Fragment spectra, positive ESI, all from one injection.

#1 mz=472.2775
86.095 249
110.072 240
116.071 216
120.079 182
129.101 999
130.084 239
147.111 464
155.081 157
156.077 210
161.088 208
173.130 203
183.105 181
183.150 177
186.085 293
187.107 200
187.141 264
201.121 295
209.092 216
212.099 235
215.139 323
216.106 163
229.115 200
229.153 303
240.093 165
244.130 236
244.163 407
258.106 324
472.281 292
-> Fragments with one fitting formula: 116.071 C5H10NO2+. Retention time: 227 s.

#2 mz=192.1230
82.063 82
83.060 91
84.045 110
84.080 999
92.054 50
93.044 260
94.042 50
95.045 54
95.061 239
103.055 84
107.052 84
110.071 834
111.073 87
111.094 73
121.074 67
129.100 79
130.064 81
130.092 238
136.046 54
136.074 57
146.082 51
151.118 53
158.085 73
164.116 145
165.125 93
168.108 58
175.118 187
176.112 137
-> Fragments with one fitting formula: 146.082 C6H12NO3+, 93.044 C5H5N2+, 84.080 C5H10N+, 83.060 C4H7N2+. Retention time: 226 s.

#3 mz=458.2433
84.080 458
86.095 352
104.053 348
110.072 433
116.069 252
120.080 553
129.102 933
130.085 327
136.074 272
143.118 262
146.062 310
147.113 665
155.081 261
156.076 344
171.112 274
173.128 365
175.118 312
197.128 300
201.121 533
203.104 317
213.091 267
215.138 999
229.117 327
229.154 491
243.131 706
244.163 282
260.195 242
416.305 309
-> Fragments with one fitting formula: 120.080 C8H10N+, 116.069 C5H10NO2+, 86.095 C5H12N+, 84.080 C5H10N+. Retention time: 228 s.

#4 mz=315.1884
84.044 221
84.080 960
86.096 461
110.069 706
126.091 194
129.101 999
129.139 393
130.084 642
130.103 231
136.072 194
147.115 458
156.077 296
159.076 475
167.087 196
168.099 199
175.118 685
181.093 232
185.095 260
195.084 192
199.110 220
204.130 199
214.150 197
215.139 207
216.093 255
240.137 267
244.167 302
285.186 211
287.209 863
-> Fragments with one fitting formula: 129.139 C7H17N2+, 86.096 C5H12N+, 84.080 C5H10N+, 84.044 C4H6NO+. Retention time: 226 s.

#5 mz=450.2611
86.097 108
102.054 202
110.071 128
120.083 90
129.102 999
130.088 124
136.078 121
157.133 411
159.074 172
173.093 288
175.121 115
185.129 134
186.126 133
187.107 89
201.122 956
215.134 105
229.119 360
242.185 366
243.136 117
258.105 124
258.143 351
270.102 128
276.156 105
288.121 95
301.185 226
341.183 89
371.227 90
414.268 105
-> Fragments with one fitting formula: 129.102 C6H13N2O+, 102.054 C4H8NO2+, 86.097 C5H12N+. Retention time: 227 s.

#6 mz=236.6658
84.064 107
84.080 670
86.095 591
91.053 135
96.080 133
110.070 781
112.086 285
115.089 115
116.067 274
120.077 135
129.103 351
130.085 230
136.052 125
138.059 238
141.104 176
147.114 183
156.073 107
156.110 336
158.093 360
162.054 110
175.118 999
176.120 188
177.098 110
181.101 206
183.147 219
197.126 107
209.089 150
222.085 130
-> Unassigned. Retention time: 230 s.

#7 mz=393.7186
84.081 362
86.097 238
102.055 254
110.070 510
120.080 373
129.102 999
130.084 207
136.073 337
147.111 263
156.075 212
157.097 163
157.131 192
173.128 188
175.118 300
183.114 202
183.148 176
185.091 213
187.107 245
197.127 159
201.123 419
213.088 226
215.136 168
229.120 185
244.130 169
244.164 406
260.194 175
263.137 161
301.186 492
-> Fragments with one fitting formula: 120.080 C8H10N+, 102.055 C4H8NO2+, 84.081 C5H10N+. Retention time: 230 s.

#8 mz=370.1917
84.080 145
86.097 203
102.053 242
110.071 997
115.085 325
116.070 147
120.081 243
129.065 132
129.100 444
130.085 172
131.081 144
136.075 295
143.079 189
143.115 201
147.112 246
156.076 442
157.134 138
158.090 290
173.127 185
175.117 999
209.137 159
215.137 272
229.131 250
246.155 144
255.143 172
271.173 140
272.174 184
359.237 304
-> Fragments with one fitting formula: 156.076 C6H10N3O2+, 147.112 C6H15N2O2+, 131.081 C5H11N2O2+, 129.065 C5H9N2O2+, 120.081 C8H10N+, 116.070 C5H10NO2+, 115.085 C5H11N2O+, 86.097 C5H12N+, 84.080 C5H10N+. Retention time: 232 s.

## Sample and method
Source: Mus musculus
Instrument: maXis
Preparation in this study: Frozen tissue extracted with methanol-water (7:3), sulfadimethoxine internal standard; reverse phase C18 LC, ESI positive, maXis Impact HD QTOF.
Sample: extract: methanol-water (7:3); material: jejunum; background: antibiotic treated (ampicillin, vancomycin, neomycin, metronidazole); method: C18 reverse phase, ESI positive, maXis Impact HD; health: healthy; treatment: vehicle gavage
Project: Antibiotic Mice All Tissue
